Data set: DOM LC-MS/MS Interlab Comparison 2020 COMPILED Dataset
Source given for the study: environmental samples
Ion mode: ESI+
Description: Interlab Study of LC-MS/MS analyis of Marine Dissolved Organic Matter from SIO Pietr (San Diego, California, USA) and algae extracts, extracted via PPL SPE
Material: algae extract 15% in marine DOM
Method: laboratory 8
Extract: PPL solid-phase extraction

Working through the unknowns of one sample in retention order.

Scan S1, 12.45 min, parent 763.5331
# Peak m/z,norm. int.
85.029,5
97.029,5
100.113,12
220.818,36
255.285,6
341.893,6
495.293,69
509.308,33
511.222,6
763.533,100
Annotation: Small ions: 100.113 C6H14N+. No formula scored well. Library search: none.

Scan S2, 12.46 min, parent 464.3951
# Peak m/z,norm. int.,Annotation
71.086,31,C5H11+
73.029,94,C3H5O2+
85.102,19,C6H13+
89.060,100,
104.046,13,
133.086,44,
161.995,13,
195.123,28,C8H19O5+
206.230,14,
419.373,70,C24H51O5+ (CH3NO lost)
Annotation: Tentative composition C25H54NO6+.

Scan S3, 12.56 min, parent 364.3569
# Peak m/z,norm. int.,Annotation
55.055,3,C4H7+
57.071,3,C4H9+
69.071,5,C5H9+
83.086,11,C6H11+
97.102,4,C7H13+
100.113,8,C6H14N+
111.117,2,C8H15+
247.242,2,C18H31+
282.279,4,C18H36NO+ (C6H10 lost)
364.357,100,C24H46NO+ precursor
Annotation: C24H46NO+; most likely C24H45NO as [M+H]+. No structure assigned.

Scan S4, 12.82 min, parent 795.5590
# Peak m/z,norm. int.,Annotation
85.029,6,C4H5O2+
91.039,7,C3H7O3+
95.086,4,C7H11+
243.084,5,C9H16NaO6+
301.090,10,C11H18NaO8+
313.274,10,C19H37O3+
497.309,95,C25H46NaO8+
521.304,4,
539.319,4,C27H48NaO9+
795.559,100,C43H80NaO11+ precursor
Annotation: C43H80NaO11+; most likely C43H80O11 as [M+Na]+. No structure assigned.

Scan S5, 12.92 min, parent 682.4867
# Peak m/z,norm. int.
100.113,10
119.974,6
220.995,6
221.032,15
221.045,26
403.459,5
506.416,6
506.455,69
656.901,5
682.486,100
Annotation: Tentative composition C42H67NO4P+. What was isolated is the M+2 isotope of that ion.

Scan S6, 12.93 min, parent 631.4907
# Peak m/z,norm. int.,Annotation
53.988,2,
208.982,2,
267.854,2,
313.273,3,
319.224,20,C18H32NaO3+
375.251,5,C21H36NaO4+
406.929,2,
460.044,1,
563.773,1,
631.492,100,C37H68NaO6+ precursor
Annotation: Tentative composition C37H68NaO6+.

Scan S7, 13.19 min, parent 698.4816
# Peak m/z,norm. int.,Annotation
51.073,1,
119.086,12,C9H11+
188.231,1,
213.098,1,
374.357,2,
522.449,62,C30H61NNaO4+
538.075,2,
563.745,1,
564.458,3,
698.481,100,C36H69NNaO10+ precursor
Annotation: C36H69NNaO10+; most likely C36H69NO10 as [M+Na]+. No structure assigned. Another ion of the same compound would help confirm this.

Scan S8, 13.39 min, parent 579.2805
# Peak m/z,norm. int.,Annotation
83.918,4,
101.881,4,
230.993,7,
285.856,4,
341.052,14,C9H18NaO10S+
353.266,100,C19H38NaO4+
406.066,5,
417.862,5,
546.648,5,
579.281,28,C25H48NaO11S+ precursor
Annotation: Tentatively the lipid SQMG 16:0 (C25H48O11S, [M+Na]+). This scan alone may not settle the call.
